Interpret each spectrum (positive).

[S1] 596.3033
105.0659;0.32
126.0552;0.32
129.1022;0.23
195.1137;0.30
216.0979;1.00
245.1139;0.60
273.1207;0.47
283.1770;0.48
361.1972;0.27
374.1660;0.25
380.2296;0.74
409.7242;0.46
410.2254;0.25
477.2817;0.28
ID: By mass alone: 126.0552 C6H8NO2+, 105.0659 C3H9N2O2+. Elutes at 2.6 min.

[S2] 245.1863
69.0703;0.10 (C5H9+ (loss of C7H16N2O3))
70.0661;0.09 (C4H8N+ (loss of C8H17NO3))
86.0967;1.00 (C5H12N+ (loss of C7H13NO3))
87.1006;0.05
95.0610;0.06 (C5H7N2+ (loss of C7H18O3))
112.0879;0.07
115.0865;0.07 (C5H11N2O+ (loss of C7H14O2))
116.0703;0.05 (C5H10NO2+ (loss of C7H15NO))
120.0812;0.14 (C8H10N+ (loss of C4H15NO3))
140.0813;0.06
158.0929;0.06
173.0935;0.04 (C7H13N2O3+ (loss of C5H12))
197.1039;0.06
232.1403;0.16
ID: Likely formula C12H24N2O3 ([M+H]+, ion C12H25N2O3+). Estimated probability 0.84. Elutes at 2.9 min.

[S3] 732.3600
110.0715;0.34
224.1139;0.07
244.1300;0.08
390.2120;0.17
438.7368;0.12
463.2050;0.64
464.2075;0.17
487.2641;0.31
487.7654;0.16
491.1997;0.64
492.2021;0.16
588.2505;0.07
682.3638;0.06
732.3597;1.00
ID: By mass alone: 110.0715 C5H8N3+. Elutes at 2.6 min.

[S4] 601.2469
86.0971;1.00 (C5H12N+)
183.1128;0.36 (C9H15N2O2+)
185.0562;0.39 (C7H9N2O4+)
213.1243;0.45 (C10H17N2O3+)
228.0505;0.39 (C9H10NO6+)
228.1356;0.40 (C10H18N3O3+)
245.0774;0.93 (C9H13N2O6+)
262.1039;0.73 (C9H16N3O6+)
310.1765;0.55 (C15H24N3O4+)
312.1558;0.59 (C14H22N3O5+)
340.1510;0.73 (C15H22N3O6+)
407.2297;0.73
409.1718;0.92
455.1782;0.45 (C19H27N4O9+ (loss of C5H10N2O3))
ID: Tentative composition C24H37N6O12+. Estimated probability 0.52. Elutes at 2.8 min.

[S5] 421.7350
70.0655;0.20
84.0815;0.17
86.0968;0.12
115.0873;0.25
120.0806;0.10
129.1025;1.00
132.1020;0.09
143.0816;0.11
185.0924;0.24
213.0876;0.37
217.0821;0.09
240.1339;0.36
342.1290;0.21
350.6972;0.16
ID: By mass alone: 143.0816 C6H11N2O2+, 129.1025 C6H13N2O+, 120.0806 C8H10N+, 115.0873 C5H11N2O+, 86.0968 C5H12N+, 84.0815 C5H10N+, 70.0655 C4H8N+. Elutes at 3.0 min.

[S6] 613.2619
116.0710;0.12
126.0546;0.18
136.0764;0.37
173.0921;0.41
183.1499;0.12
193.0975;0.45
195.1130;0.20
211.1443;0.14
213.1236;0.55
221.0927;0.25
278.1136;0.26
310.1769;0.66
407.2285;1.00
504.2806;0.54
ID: By mass alone: 173.0921 C7H13N2O3+, 136.0764 C8H10NO+, 116.0710 C5H10NO2+. Elutes at 3.0 min.

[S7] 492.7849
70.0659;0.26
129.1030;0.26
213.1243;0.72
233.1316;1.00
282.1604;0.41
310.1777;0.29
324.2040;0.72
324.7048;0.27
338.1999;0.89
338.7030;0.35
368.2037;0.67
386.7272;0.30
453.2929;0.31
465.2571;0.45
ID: By mass alone: 129.1030 C6H13N2O+, 70.0659 C4H8N+. Elutes at 3.0 min.

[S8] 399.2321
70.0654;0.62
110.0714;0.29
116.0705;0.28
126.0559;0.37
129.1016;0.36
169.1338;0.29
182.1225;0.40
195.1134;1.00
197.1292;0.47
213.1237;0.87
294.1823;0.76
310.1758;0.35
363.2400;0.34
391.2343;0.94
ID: By mass alone: 126.0559 C6H8NO2+, 116.0705 C5H10NO2+, 110.0714 C5H8N3+, 70.0654 C4H8N+. Elutes at 3.1 min.

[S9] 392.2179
70.0655;0.15 (C4H8N+)
86.0967;0.20 (C5H12N+)
116.0708;0.96 (C5H10NO2+)
120.0811;0.95 (C8H10N+)
130.0659;0.32 (C9H8N+)
136.0760;1.00 (C8H10NO+)
156.0809;0.13 (C11H10N+)
159.0918;0.37 (C10H11N2+)
160.0955;0.17
186.0924;0.23 (C12H12NO+)
204.1030;0.18 (C12H14NO2+ (loss of C8H16N2O3))
231.1130;0.31 (C13H15N2O2+ (loss of C7H15NO3))
249.1233;0.40 (C13H17N2O3+ (loss of C7H13NO2))
249.1596;0.17 (C14H21N2O2+ (loss of C6H9NO3))
ID: [M+H]+ of C20H29N3O5; a weak lead is Tyr-Ile-Pro, CCC(C)C(NC(=O)C(N)Cc1ccc(O)cc1)C(=O)N1CCCC1C(=O)O or something close to it. Class: Carboxylic acids and derivatives. Estimated probability 0.52. Elutes at 3.0 min.
Possible structures for C20H29N3O5 [M+H]+ (probability): Tyr-Ile-Pro, CCC(C)C(NC(=O)C(N)Cc1ccc(O)cc1)C(=O)N1CCCC1C(=O)O, p=15% | Leu-Tyr-Pro, CC(C)CC(N)C(=O)NC(Cc1ccc(O)cc1)C(=O)N1CCCC1C(=O)O, p=12% | Tyr-Leu-Pro, CC(C)CC(NC(=O)C(N)Cc1ccc(O)cc1)C(=O)N1CCCC1C(=O)O, p=8% | Ile-Tyr-Pro, CCC(C)C(N)C(=O)NC(Cc1ccc(O)cc1)C(=O)N1CCCC1C(=O)O, p=4% | something else, p=61%

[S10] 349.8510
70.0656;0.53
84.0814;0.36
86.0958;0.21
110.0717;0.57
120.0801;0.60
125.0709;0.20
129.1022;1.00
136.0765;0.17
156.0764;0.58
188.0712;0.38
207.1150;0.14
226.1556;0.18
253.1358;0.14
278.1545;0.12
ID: By mass alone: 136.0765 C8H10NO+, 110.0717 C5H8N3+, 84.0814 C5H10N+, 70.0656 C4H8N+. Elutes at 2.9 min.

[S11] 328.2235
70.0656;0.22 (C4H8N+)
72.0820;0.16
86.0967;0.70 (C5H12N+)
116.0710;1.00 (C5H10NO2+)
120.0814;0.23 (C8H10N+)
126.0559;0.09 (C6H8NO2+)
127.0863;0.09 (C6H11N2O+)
129.1021;0.12 (C6H13N2O+ (loss of C10H17NO3))
155.0813;0.16 (C7H11N2O2+ (loss of C9H19NO2))
185.1646;0.68 (C10H21N2O+ (loss of C6H9NO3))
187.1440;0.06 (C9H19N2O2+ (loss of C7H11NO2))
195.1113;0.07
215.1389;0.07 (C10H19N2O3+ (loss of C6H11NO))
252.1348;0.13
ID: [M+H]+ of C16H29N3O4; a weak lead is Leu-Val-Pro, CC(C)CC(N)C(=O)NC(C(=O)N1CCCC1C(=O)O)C(C)C or something close to it. Estimated probability 0.52. Elutes at 2.9 min.
Possible structures for C16H29N3O4 [M+H]+ (probability): Ile-Val-Pro, CCC(C)C(N)C(=O)NC(C(=O)N1CCCC1C(=O)O)C(C)C, p=10% | Val-Ile-Pro, CCC(C)C(NC(=O)C(N)C(C)C)C(=O)N1CCCC1C(=O)O, p=8% | Leu-Val-Pro, CC(C)CC(N)C(=O)NC(C(=O)N1CCCC1C(=O)O)C(C)C, p=6% | Val-Leu-Pro, CC(C)CC(NC(=O)C(N)C(C)C)C(=O)N1CCCC1C(=O)O, p=4% | something else, p=72%

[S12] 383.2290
70.0660;0.26 (C4H8N+)
86.0970;0.26 (C5H12N+)
110.0726;0.09
120.0800;0.10
127.0872;1.00 (C6H11N2O+)
128.0892;0.08
128.1073;0.09 (C7H14NO+)
129.1000;0.10
136.0767;0.22 (C8H10NO+)
155.0815;0.42 (C7H11N2O2+)
165.0547;0.10 (C9H9O3+)
173.1286;0.88 (C8H17N2O2+)
174.1309;0.09
229.1566;0.22
ID: Likely formula C18H30N4O5 ([M+H]+, ion C18H31N4O5+). Class: Polypeptides. This scan alone may not settle the call. Estimated probability 0.90. Elutes at 2.9 min.

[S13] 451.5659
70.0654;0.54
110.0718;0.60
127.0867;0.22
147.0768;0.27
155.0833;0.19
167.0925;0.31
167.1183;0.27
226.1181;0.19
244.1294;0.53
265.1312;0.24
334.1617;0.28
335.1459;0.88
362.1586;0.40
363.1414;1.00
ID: By mass alone: 167.1183 C9H15N2O+, 147.0768 C5H11N2O3+, 110.0718 C5H8N3+, 70.0654 C4H8N+. Elutes at 2.5 min.

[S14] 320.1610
70.0659;0.07 (C4H8N+)
86.0972;0.09 (C5H12N+)
103.0537;0.04
116.0707;0.81 (C5H10NO2+)
117.0737;0.06
120.0807;1.00 (C8H10N+)
121.0841;0.08
127.0863;0.04 (C6H11N2O+ (loss of C10H11NO3))
129.1025;0.05 (C6H13N2O+ (loss of C10H9NO3))
132.0811;0.04
173.0921;0.72 (C7H13N2O3+ (loss of C9H9NO))
173.1283;0.13 (C8H17N2O2+ (loss of C8H5NO2))
174.0964;0.05
177.1020;0.06 (C10H13N2O+ (loss of C6H9NO3))
ID: Likely Phe-Gly-Pro, NC(Cc1ccccc1)C(=O)NCC(=O)N1CCCC1C(=O)O or a close isomer (C16H21N3O4, [M+H]+). Class: Carboxylic acids and derivatives. Estimated probability 0.74. Elutes at 2.9 min.
Possible structures for C16H21N3O4 [M+H]+ (probability): Phe-Gly-Pro, NC(Cc1ccccc1)C(=O)NCC(=O)N1CCCC1C(=O)O, p=74% | something else, p=26%

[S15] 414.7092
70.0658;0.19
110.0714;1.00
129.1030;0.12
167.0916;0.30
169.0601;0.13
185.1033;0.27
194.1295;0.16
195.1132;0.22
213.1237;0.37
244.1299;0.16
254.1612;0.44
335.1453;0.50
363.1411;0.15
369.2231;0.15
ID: By mass alone: 129.1030 C6H13N2O+, 110.0714 C5H8N3+, 70.0658 C4H8N+. Elutes at 2.6 min.

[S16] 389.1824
116.0708;0.67 (C5H10NO2+)
120.0809;0.19 (C8H10N+)
130.0657;0.78 (C9H8N+)
132.0809;0.24 (C9H10N+)
156.0809;0.39 (C11H10N+)
159.0918;1.00 (C10H11N2+)
170.0602;0.29 (C11H8NO+)
174.0916;0.11 (C11H12NO+)
183.0921;0.13 (C12H11N2+)
187.0872;0.11 (C11H11N2O+)
201.1025;0.15 (C12H13N2O+ (loss of C7H12N2O4))
203.1030;0.27 (C8H15N2O4+ (loss of C11H10N2O))
229.0984;0.11 (C13H13N2O2+ (loss of C6H12N2O3))
257.0929;0.14 (C14H13N2O3+ (loss of C5H12N2O2))
ID: Likely NC(Cc1c[nH]c2ccccc12)C(=O)NC(CO)C(=O)N1CCCC1C(=O)O or a close isomer (C19H24N4O5, [M+H]+). Class: Carboxylic acids and derivatives. Estimated probability 0.78. Elutes at 3.0 min.
Possible structures for C19H24N4O5 [M+H]+ (probability): NC(Cc1c[nH]c2ccccc12)C(=O)NC(CO)C(=O)N1CCCC1C(=O)O, p=78% | something else, p=22%

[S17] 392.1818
84.0450;0.07 (C4H6NO+)
102.0551;0.11 (C4H8NO2+)
116.0709;0.66 (C5H10NO2+)
120.0814;1.00 (C8H10N+)
121.0839;0.11
129.1024;0.12 (C6H13N2O+)
136.0762;0.19 (C8H10NO+)
186.0916;0.29 (C12H12NO+)
187.0951;0.06
204.1014;0.14
231.1136;0.32 (C13H15N2O2+ (loss of C6H11NO4))
232.1161;0.08
249.1229;0.51
250.1241;0.06
ID: Likely Glu-Phe-Pro, NC(CCC(=O)O)C(=O)NC(Cc1ccccc1)C(=O)N1CCCC1C(=O)O or a close isomer (C19H25N3O6, [M+H]+). Class: Carboxylic acids and derivatives. Estimated probability 0.74. Elutes at 3.1 min.
Possible structures for C19H25N3O6 [M+H]+ (probability): Glu-Phe-Pro, NC(CCC(=O)O)C(=O)NC(Cc1ccccc1)C(=O)N1CCCC1C(=O)O, p=74% | Phe-Glu-Pro, NC(Cc1ccccc1)C(=O)NC(CCC(=O)O)C(=O)N1CCCC1C(=O)O, p=4% | something else, p=22%

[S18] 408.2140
70.0660;0.12 (C4H8N+)
84.0448;0.08 (C4H6NO+)
84.0812;0.12 (C5H10N+)
86.0971;0.26 (C5H12N+)
120.0809;1.00 (C8H10N+)
129.1023;0.29 (C6H13N2O+)
136.0764;0.09 (C8H10NO+)
201.1227;0.11
219.0697;0.11
226.1546;0.08
230.1135;0.18 (C9H16N3O4+ (loss of C11H14O2))
230.1372;0.11
233.1648;0.22 (C14H21N2O+ (loss of C6H9NO5))
323.1977;0.08 (C17H27N2O4+ (loss of C3H3NO2))
ID: Tentative composition C20H30N3O6+. Estimated probability 0.54. Elutes at 3.0 min.
Possible structures for C20H29N3O6 [M+H]+ (probability): Leu-Phe-Glu, CC(C)CC(N)C(=O)NC(Cc1ccccc1)C(=O)NC(CCC(=O)O)C(=O)O, p=15% | Phe-Leu-Glu, CC(C)CC(NC(=O)C(N)Cc1ccccc1)C(=O)NC(CCC(=O)O)C(=O)O, p=8% | Phe-Ile-Glu, CCC(C)C(NC(=O)C(N)Cc1ccccc1)C(=O)NC(CCC(=O)O)C(=O)O, p=6% | Phe-Glu-Ile, CCC(C)C(NC(=O)C(CCC(=O)O)NC(=O)C(N)Cc1ccccc1)C(=O)O, p=6% | Phe-Glu-Leu, CC(C)CC(NC(=O)C(CCC(=O)O)NC(=O)C(N)Cc1ccccc1)C(=O)O, p=4% | something else, p=61%

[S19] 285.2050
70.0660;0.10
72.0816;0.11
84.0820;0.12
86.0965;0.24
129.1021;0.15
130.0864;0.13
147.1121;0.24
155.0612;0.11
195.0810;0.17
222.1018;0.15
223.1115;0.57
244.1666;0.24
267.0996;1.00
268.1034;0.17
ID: By mass alone: 86.0965 C5H12N+, 72.0816 C4H10N+, 70.0660 C4H8N+. Elutes at 3.1 min.

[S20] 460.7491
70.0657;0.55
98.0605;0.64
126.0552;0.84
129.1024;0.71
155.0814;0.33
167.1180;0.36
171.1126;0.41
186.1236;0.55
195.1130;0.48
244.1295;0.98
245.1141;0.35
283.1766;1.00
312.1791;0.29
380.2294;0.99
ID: By mass alone: 98.0605 C5H8NO+, 70.0657 C4H8N+. Elutes at 2.6 min.

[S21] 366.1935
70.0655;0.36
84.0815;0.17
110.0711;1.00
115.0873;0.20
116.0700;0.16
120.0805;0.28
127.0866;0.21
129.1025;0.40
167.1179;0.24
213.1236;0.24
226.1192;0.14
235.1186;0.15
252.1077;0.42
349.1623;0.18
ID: By mass alone: 129.1025 C6H13N2O+, 120.0805 C8H10N+, 115.0873 C5H11N2O+, 110.0711 C5H8N3+, 84.0815 C5H10N+, 70.0655 C4H8N+. Elutes at 2.5 min.

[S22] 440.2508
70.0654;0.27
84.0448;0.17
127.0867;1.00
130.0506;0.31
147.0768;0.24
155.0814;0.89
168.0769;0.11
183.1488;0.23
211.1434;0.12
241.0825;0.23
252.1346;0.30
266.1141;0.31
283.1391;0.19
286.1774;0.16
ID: By mass alone: 168.0769 C7H10N3O2+, 147.0768 C5H11N2O3+, 130.0506 C5H8NO3+, 84.0448 C4H6NO+, 70.0654 C4H8N+. Elutes at 2.8 min.

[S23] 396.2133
70.0658;0.20 (C4H8N+)
86.0970;1.00 (C5H12N+)
120.0811;0.20 (C8H10N+)
129.1017;0.31 (C6H13N2O+)
136.0751;0.74
142.1230;0.54 (C8H16NO+)
152.1077;0.33 (C9H14NO+)
165.0540;0.48 (C7H7N3O2+•)
182.0818;0.85 (C9H12NO3+)
187.1447;0.54 (C9H19N2O2+)
213.1235;0.48 (C10H17N2O3+ (loss of C9H13NO3))
214.1267;0.17
215.1404;0.33 (C10H19N2O3+ (loss of C9H11NO3))
283.1297;0.41 (C13H19N2O5+ (loss of C6H11NO))
ID: [M+H]+ of C19H29N3O6; a weak lead is Ile-Thr-Tyr, CCC(C)C(N)C(=O)NC(C(=O)NC(Cc1ccc(O)cc1)C(=O)O)C(C)O or something close to it. Class: Polypeptides. Estimated probability 0.52. Elutes at 3.0 min.

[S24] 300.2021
84.0442;0.11
84.0812;0.34
86.0969;0.44
88.0403;0.10
89.0603;1.00 (C4H9O2+)
129.1024;0.93
133.0863;0.52 (C6H13O3+ (loss of C6H17NO4))
139.0879;0.21
157.1344;0.13
177.1112;0.14
195.1169;0.14
240.1350;0.11
250.1196;0.13
268.1301;0.11
ID: Composition C12H30NO7+; not identified further. Class: Organooxygen compounds. This scan alone may not settle the call. Estimated probability 0.92. Elutes at 2.8 min.

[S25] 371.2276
86.0963;0.06
87.0452;0.05 (C4H7O2+)
89.0601;1.00 (C4H9O2+)
120.0801;0.06
129.1035;0.07
130.0660;0.05
132.0806;0.06
133.0863;0.61 (C6H13O3+)
134.0882;0.05
144.0796;0.06
159.0923;0.16
160.0949;0.07
170.0608;0.06
177.1120;0.16 (C8H17O4+ (loss of C8H18O5))
ID: Tentatively Octaethylene glycol, OCCOCCOCCOCCOCCOCCOCCOCCO (C16H34O9, [M+H]+). Another ion of the same compound would help confirm this. Estimated probability 0.51. Elutes at 3.1 min.

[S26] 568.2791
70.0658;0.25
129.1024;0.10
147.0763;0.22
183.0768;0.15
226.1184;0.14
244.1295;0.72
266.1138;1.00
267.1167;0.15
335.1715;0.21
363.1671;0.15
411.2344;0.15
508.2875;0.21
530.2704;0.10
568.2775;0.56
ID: By mass alone: 147.0763 C5H11N2O3+, 70.0658 C4H8N+. Elutes at 2.7 min.

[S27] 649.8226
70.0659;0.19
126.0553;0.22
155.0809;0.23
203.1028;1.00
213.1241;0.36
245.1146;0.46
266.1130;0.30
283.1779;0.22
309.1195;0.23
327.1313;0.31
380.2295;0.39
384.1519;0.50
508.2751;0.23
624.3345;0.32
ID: By mass alone: 126.0553 C6H8NO2+, 70.0659 C4H8N+. Elutes at 2.9 min.

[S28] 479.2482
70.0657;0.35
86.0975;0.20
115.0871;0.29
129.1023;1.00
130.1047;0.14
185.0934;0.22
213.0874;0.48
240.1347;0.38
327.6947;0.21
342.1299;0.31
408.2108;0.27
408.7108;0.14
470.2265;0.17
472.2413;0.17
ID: By mass alone: 115.0871 C5H11N2O+, 70.0657 C4H8N+. Elutes at 2.9 min.

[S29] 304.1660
84.0824;0.12
110.0721;0.08 (C5H8N3+ (loss of C11H14O3))
120.0827;0.06
129.1028;0.14 (C6H13N2O+ (loss of C10H9NO2))
130.0666;0.12 (C9H8N+ (loss of C7H14N2O3))
132.0808;0.35 (C9H10N+ (loss of C7H12N2O3))
142.0676;0.12
144.0802;0.28
146.0596;0.15 (C9H8NO+ (loss of C7H14N2O2))
159.0928;1.00 (C10H11N2+ (loss of C6H11NO3))
160.0939;0.07
170.0609;0.18 (C11H8NO+ (loss of C5H14N2O2))
188.0708;0.31 (C11H10NO2+ (loss of C5H12N2O))
287.1401;0.07 (C16H19N2O3+ (loss of NH3))
ID: [M+H]+ of C16H21N3O3; a weak lead is tryptophylvaline, CC(C)C(NC(=O)C(N)Cc1c[nH]c2ccccc12)C(=O)O or something close to it. Class: Carboxylic acids and derivatives. This scan alone may not settle the call. Estimated probability 0.68. Elutes at 3.0 min.
Possible structures for C16H21N3O3 [M+H]+ (probability): tryptophylvaline, CC(C)C(NC(=O)C(N)Cc1c[nH]c2ccccc12)C(=O)O, p=68% | something else, p=32%

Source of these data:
Source: Homo sapiens
MS platform: maXis
Study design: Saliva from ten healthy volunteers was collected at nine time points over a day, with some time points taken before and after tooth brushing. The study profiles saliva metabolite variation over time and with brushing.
Sample: extract: methanol; treatment: before tooth brushing; time: time point 1; material: saliva
Data set: SEED - Saliva Metabolomics
Keywords: SEED, Saliva
